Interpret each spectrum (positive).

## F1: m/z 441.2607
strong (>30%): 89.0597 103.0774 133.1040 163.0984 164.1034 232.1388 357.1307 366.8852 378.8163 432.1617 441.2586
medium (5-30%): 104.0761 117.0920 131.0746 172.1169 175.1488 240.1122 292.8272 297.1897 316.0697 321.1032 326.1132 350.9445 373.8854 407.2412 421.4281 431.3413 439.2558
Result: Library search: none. Formula: undetermined. By mass alone: 103.0774 C5H11O2+, 89.0597 C4H9O2+. Retention 254 s.

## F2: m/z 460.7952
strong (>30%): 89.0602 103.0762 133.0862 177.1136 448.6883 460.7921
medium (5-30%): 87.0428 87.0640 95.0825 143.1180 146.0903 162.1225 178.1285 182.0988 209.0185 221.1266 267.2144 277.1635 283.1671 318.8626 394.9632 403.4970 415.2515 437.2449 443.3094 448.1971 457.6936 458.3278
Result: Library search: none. Formula: undetermined. By mass alone: 162.1225 C6H16N3O2+, 89.0602 C4H9O2+, 87.0428 C4H7O2+. Retention 255 s.

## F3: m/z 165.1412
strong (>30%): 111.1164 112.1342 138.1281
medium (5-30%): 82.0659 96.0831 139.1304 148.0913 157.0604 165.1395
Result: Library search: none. Formula: undetermined. By mass alone: 82.0659 C5H8N+. Retention 256 s.

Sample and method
Source: Homo sapiens
Instrument: maXis
Study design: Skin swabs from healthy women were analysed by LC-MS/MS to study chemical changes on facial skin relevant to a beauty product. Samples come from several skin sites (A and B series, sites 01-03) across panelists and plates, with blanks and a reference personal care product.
Method: C18 reverse phase, ESI positive, maXis
Clinical group: healthy
Extract: ethanol-water 1:1
Material: facial skin swab
Project: Shiseido skin samples
